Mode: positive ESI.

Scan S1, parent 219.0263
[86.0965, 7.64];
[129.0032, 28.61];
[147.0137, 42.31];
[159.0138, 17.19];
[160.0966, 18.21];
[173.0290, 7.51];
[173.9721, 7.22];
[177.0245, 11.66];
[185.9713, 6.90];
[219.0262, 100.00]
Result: No confident match or formula. Observed at 19 s.

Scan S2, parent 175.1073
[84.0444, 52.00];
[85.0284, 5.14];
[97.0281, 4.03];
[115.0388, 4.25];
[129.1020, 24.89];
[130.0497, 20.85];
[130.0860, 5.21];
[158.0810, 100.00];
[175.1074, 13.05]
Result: Neutral losses: NH3 to 158.0810, C2H7N to 130.0497, CH2O2 to 129.1020, C3H9NO2 to 84.0444. Likely Theanine, CCNC(=O)CCC(N)C(=O)O (C7H14N2O3, [M+H]+). Class: Carboxylic acids and derivatives. (p = 0.88). Observed at 42 s.
Possible structures for C7H14N2O3 [M+H]+ (probability): Theanine, CCNC(=O)CCC(N)C(=O)O, p=0.88; other, p=0.12

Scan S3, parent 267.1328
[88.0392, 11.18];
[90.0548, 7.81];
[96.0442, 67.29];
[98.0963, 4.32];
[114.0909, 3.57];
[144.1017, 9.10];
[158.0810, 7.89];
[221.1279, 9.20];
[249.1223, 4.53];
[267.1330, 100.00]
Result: Neutral losses: CH2O2 to 221.1279. Likely formula C13H18N2O4 ([M+H]+, ion C13H19N2O4+). Class: Carboxylic acids and derivatives. (p = 0.73). Observed at 41 s.
Possible structures for C13H18N2O4 [M+H]+ (probability): 3-methyl-2-(2-pyridin-3-yloxypropanoylamino)butanoic acid, CC(Oc1cccnc1)C(=O)NC(C(=O)O)C(C)C, p=0.50; other, p=0.50

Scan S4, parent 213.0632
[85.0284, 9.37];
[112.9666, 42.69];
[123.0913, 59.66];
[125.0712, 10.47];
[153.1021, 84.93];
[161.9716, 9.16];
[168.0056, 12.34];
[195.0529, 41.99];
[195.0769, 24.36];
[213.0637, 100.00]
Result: Neutral losses: H2O to 195.0529, C2H7N to 168.0056. Likely formula C7H14N2O3 ([M+K]+, ion C7H14KN2O3+). Another ion of the same compound would help confirm this. (p = 0.84). Observed at 20 s.

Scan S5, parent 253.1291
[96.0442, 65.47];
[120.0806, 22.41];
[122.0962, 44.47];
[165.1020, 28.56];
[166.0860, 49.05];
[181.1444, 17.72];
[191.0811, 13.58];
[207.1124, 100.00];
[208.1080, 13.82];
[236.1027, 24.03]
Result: Neutral losses: NH3 to 236.1027, CH3NO to 208.1080. Likely formula C11H16N4O3 ([M+H]+, ion C11H17N4O3+). (p = 0.77). Observed at 39 s.

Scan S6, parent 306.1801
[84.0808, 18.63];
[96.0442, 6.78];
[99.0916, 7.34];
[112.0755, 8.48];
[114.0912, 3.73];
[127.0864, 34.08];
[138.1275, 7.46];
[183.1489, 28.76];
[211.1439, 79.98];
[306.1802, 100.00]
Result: Small ions: 138.1275 C9H16N+, 127.0864 C6H11N2O+, 112.0755 C6H10NO+, 99.0916 C5H11N2+, 96.0442 C5H6NO+, 84.0808 C5H10N+. Tentative formulas, best first: C16H24N3O3+, score 0.36. Observed at 41 s.

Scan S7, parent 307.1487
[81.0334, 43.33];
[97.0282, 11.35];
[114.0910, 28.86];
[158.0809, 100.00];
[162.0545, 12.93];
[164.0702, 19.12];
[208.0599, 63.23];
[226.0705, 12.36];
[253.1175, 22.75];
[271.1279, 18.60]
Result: Neutral losses: 2 H2O to 271.1279, 3 H2O to 253.1175. Ion formula probably C12H23N2O7+. (p = 0.88). Observed at 23 s.

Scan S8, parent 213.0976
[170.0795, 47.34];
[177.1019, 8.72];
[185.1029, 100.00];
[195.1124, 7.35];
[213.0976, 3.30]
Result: Neutral losses: CO to 185.1029. Likely CN(C=O)c1c(N)n(C)c(=O)n(C)c1=O (C8H12N4O3, [M+H]+). (p = 0.70). Observed at 35 s.
Possible structures for C8H12N4O3 [M+H]+ (probability): CN(C=O)c1c(N)n(C)c(=O)n(C)c1=O, p=0.70; other, p=0.30

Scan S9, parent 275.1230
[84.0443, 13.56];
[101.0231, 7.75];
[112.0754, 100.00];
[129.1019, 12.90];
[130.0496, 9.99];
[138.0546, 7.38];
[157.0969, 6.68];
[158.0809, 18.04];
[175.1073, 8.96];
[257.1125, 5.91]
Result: Likely CCNC(=O)CCC(NC(=O)CCC(=O)O)C(=O)O (C11H18N2O6, [M+H]+). (p = 0.76). Observed at 30 s.
Possible structures for C11H18N2O6 [M+H]+ (probability): CCNC(=O)CCC(NC(=O)CCC(=O)O)C(=O)O, p=0.76; other, p=0.24

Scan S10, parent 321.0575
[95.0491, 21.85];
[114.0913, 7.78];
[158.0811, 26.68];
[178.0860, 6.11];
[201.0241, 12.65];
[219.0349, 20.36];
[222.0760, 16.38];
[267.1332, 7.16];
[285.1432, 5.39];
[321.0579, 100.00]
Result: Small ions: 158.0811 C7H12NO3+, 114.0913 C6H12NO+, 95.0491 C6H7O+. Observed at 19 s.

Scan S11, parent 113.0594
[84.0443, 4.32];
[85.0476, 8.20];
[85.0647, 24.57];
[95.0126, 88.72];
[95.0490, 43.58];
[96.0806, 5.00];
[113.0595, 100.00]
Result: Neutral losses: H2O to 95.0490, CO to 85.0647. Likely formula C6H8O2 ([M+H]+, ion C6H9O2+). Observed at 48 s.

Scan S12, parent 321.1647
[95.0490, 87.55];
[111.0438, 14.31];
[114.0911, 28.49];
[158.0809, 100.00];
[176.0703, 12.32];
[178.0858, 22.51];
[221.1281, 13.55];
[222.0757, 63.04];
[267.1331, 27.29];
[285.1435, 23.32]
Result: Neutral losses: 2 H2O to 285.1435, 3 H2O to 267.1331. Likely formula C13H24N2O7 ([M+H]+, ion C13H25N2O7+). (p = 0.86). Observed at 24 s.

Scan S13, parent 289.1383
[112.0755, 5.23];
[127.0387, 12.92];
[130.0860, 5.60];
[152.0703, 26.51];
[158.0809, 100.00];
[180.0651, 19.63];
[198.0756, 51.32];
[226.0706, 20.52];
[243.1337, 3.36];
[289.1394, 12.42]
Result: Neutral losses: C3H9NO2 to 198.0756. Small ions: 158.0809 C7H12NO3+, 152.0703 C8H10NO2+, 130.0860 C6H12NO2+, 127.0387 C6H7O3+, 112.0755 C6H10NO+. Observed at 26 s.

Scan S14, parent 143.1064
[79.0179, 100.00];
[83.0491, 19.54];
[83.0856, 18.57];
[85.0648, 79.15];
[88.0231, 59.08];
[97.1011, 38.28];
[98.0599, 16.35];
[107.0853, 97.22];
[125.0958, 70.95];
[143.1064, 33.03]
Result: Neutral losses: H2O to 125.0958, 2 H2O to 107.0853, CH2O2 to 97.1011, C2H4O2 to 83.0856. Likely formula C8H14O2 ([M+H]+, ion C8H15O2+). (p = 0.89). Observed at 55 s.
Possible structures for C8H14O2 [M+H]+ (probability): octane-2,7-dione, CC(=O)CCCCC(C)=O, p=0.05; 3-methylheptane-2,6-dione, CC(=O)CCC(C)C(C)=O, p=0.04; 2-methyl-6-oxoheptanal, CC(=O)CCCC(C)C=O, p=0.03; other, p=0.88

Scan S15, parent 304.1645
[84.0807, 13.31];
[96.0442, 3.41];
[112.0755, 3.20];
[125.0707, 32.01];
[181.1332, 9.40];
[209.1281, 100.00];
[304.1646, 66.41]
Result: Small ions: 125.0707 C6H9N2O+, 84.0807 C5H10N+. Tentative formulas, best first: C16H22N3O3+, score 0.75. Top candidate: [M+H]+ of C16H21N3O3. Observed at 33 s.

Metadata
Mass spectrometer: Q Exactive
Method: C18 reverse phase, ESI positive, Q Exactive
Extract: methanol-water (1:1)
Run type: standard
Material: tea stain extract
Title: phase2 1000 teeth
Tags: Teeth, Stains
